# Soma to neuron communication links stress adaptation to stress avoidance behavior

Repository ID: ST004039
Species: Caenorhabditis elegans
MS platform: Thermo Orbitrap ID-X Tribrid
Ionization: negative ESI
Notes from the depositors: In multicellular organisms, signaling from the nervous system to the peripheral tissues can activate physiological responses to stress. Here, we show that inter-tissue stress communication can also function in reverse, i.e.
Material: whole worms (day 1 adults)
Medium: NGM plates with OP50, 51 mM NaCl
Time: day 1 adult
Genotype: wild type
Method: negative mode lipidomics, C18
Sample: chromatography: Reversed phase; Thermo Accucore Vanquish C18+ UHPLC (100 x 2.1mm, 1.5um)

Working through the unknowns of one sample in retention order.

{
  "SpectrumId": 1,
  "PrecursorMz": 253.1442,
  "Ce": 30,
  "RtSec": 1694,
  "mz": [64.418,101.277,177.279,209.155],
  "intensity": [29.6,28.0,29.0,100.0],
  "assignment": ["","","","C13H21O2- (loss of CO2)"]
}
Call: C14H21O4-; most likely C14H22O4 as [M-H]-. No structure assigned. This scan alone may not settle the call. The spectrum may be mixed.
Possible structures for C14H22O4 [M-H]- (probability): 0.23 C=C1C(=O)OC(CCCCCCCC)C1C(=O)O; 0.77 not listed

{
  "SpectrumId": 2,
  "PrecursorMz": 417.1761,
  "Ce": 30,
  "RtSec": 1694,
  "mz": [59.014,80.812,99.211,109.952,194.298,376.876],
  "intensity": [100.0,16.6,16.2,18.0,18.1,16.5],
  "assignment": ["C2H3O2-","","","","",""]
}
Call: Ion formula C19H29O10-; adduct and structure open. The spectrum may be mixed.

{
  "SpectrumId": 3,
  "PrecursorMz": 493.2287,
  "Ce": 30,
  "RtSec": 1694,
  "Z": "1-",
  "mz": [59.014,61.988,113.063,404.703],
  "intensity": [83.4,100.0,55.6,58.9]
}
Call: Tentative composition C22H37O12-. Another ion of the same compound would help confirm this. Some main peaks are unassigned, so the spectrum may be mixed. The spectrum may be mixed.

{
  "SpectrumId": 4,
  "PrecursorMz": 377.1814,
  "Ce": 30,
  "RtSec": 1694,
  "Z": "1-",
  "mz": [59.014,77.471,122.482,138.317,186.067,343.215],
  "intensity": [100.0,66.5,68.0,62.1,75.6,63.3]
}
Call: Tentative composition C17H29O9-. Some main peaks are unassigned, so the spectrum may be mixed. The spectrum may be mixed.

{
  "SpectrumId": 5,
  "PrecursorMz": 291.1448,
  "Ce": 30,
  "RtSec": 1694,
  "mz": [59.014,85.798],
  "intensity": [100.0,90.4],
  "assignment": ["C2H3O2-",""]
}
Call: Ion formula C13H23O7-; adduct and structure open. Another ion of the same compound would help confirm this.

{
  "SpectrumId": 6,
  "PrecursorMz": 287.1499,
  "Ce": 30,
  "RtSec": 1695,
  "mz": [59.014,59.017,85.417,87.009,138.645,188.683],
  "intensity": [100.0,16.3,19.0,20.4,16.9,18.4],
  "assignment": ["C2H3O2-","","","C3H3O3-","",""]
}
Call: C14H23O6-; most likely C14H24O6 as [M-H]-. No structure assigned. The spectrum may be mixed.

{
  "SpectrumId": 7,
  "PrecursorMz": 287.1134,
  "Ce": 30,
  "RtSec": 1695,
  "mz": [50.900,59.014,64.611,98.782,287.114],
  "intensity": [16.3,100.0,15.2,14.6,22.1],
  "assignment": ["","C2H3O2-","","","C13H19O7- precursor"]
}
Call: Ion formula C13H19O7-; adduct and structure open. This scan alone may not settle the call.

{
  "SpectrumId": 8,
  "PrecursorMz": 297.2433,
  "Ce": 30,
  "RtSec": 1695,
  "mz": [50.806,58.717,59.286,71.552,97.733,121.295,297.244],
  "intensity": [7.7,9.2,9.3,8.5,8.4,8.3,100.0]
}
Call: Tentative composition C18H33O3-. This scan alone may not settle the call. The spectrum may be mixed.

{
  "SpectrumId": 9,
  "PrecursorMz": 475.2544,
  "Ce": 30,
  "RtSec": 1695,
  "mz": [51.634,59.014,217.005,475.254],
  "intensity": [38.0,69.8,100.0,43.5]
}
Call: Tentative composition C23H39O10-. Another ion of the same compound would help confirm this. Some main peaks are unassigned, so the spectrum may be mixed. The spectrum may be mixed.

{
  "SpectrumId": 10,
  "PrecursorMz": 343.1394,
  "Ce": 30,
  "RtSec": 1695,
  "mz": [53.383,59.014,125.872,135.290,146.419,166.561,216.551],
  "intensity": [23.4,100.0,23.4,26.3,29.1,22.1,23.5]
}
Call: Ion formula C16H23O8-; adduct and structure open. This scan alone may not settle the call. Some main peaks are unassigned, so the spectrum may be mixed. The spectrum may be mixed.

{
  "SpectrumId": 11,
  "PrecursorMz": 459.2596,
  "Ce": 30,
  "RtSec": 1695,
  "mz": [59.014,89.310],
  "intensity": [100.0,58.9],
  "assignment": ["C2H3O2-",""]
}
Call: Tentative composition C23H39O9-. This scan alone may not settle the call. The spectrum may be mixed.

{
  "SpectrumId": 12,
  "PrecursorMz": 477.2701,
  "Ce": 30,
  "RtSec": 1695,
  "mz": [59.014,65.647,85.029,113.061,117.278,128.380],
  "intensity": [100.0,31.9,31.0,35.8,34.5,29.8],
  "assignment": ["C2H3O2-","","C4H5O2-","C6H9O2-","",""]
}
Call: Tentative composition C23H41O10-. The spectrum may be mixed.

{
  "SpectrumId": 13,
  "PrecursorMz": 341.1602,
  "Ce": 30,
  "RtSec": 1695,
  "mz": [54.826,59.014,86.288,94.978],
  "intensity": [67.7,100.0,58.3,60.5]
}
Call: Tentative composition C17H25O7-. This scan alone may not settle the call. The spectrum may be mixed.

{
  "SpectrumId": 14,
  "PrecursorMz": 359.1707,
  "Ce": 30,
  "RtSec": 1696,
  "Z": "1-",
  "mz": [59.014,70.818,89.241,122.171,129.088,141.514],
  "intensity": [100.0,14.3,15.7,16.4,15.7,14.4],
  "assignment": ["C2H3O2-","","","","",""]
}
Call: Tentative composition C17H27O8-. This scan alone may not settle the call. The spectrum may be mixed.

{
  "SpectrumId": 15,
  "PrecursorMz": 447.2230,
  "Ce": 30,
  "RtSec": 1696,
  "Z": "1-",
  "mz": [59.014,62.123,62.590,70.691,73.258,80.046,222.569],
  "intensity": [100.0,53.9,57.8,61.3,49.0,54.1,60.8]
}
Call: Ion formula C21H35O10-; adduct and structure open. This scan alone may not settle the call. Some main peaks are unassigned, so the spectrum may be mixed.

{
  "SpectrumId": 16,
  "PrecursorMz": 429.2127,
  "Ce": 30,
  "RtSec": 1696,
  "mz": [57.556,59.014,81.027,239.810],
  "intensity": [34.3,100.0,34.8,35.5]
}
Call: Tentative composition C21H33O9-. This scan alone may not settle the call. Some main peaks are unassigned, so the spectrum may be mixed. The spectrum may be mixed.

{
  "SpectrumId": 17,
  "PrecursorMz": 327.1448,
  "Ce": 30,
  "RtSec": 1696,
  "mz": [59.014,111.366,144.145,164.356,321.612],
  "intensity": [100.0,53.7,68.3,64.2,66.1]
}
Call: Tentative composition C16H23O7-. This scan alone may not settle the call. Some main peaks are unassigned, so the spectrum may be mixed. The spectrum may be mixed.

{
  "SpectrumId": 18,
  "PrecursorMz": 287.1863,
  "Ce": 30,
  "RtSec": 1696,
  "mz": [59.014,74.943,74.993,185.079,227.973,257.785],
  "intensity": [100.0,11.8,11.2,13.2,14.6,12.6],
  "assignment": ["C2H3O2-","","","","",""]
}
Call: C15H27O5-; most likely C15H28O5 as [M-H]-. No structure assigned. The spectrum may be mixed.

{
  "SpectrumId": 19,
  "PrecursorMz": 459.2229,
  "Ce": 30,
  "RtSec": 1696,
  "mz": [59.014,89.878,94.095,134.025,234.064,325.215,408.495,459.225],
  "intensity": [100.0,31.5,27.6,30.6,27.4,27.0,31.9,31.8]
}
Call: Tentative composition C22H35O10-. This scan alone may not settle the call. Some main peaks are unassigned, so the spectrum may be mixed. The spectrum may be mixed.

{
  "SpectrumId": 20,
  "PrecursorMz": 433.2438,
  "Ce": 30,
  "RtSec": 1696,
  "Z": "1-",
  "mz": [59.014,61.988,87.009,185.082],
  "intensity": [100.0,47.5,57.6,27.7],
  "assignment": ["C2H3O2-","","C3H3O3-","C9H13O4-"]
}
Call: Tentative composition C21H37O9-. This scan alone may not settle the call. The spectrum may be mixed.

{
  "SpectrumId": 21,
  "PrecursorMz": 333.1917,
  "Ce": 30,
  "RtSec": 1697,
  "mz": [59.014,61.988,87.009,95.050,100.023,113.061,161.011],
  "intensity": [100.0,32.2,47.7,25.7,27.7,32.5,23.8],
  "assignment": ["C2H3O2-","","C3H3O3-","C6H7O-","","C6H9O2-",""]
}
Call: Ion formula C16H29O7-; adduct and structure open. This scan alone may not settle the call. The spectrum may be mixed.

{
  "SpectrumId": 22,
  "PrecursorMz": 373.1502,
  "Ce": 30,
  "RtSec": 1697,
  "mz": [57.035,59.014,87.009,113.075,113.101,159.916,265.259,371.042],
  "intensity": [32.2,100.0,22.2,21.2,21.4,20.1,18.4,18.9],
  "assignment": ["C3H5O-","C2H3O2-","C3H3O3-","","","","",""]
}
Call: Ion formula C17H25O9-; adduct and structure open. This scan alone may not settle the call. The spectrum may be mixed.

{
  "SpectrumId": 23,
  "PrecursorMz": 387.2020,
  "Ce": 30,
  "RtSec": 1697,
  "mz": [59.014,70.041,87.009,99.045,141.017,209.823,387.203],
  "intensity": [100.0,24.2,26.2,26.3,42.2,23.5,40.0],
  "assignment": ["C2H3O2-","","C3H3O3-","C5H7O2-","","","C19H31O8- precursor"]
}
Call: Tentative composition C19H31O8-. The spectrum may be mixed.

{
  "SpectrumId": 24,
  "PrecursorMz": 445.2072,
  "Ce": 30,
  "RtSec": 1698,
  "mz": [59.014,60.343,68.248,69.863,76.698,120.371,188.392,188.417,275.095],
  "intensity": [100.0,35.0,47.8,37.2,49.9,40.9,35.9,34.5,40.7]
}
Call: Tentative composition C21H33O10-. Another ion of the same compound would help confirm this. Some main peaks are unassigned, so the spectrum may be mixed. The spectrum may be mixed.

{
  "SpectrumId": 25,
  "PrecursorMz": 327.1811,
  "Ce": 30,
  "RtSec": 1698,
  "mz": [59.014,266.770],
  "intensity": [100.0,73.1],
  "assignment": ["C2H3O2-",""]
}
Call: Tentative composition C17H27O6-. This scan alone may not settle the call. The spectrum may be mixed.

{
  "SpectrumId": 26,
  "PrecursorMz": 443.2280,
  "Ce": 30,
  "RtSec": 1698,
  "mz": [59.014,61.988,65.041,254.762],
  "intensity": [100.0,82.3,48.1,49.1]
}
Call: Tentative composition C22H35O9-. Another ion of the same compound would help confirm this. The spectrum may be mixed.

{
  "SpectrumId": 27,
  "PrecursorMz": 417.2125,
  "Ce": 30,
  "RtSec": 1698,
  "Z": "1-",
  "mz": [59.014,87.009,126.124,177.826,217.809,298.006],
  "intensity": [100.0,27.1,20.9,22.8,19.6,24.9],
  "assignment": ["C2H3O2-","C3H3O3-","","","",""]
}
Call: Ion formula C20H33O9-; adduct and structure open. This scan alone may not settle the call.

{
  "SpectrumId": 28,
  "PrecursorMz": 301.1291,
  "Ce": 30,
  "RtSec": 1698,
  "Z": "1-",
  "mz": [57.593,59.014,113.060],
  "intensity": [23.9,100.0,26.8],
  "assignment": ["","C2H3O2-","C6H9O2-"]
}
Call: Tentative composition C14H21O7-. The spectrum may be mixed.

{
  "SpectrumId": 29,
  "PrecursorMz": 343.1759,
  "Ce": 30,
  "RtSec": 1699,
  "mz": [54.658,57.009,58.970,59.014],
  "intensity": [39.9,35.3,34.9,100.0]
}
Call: Tentative composition C17H27O7-. Some main peaks are unassigned, so the spectrum may be mixed. The spectrum may be mixed.
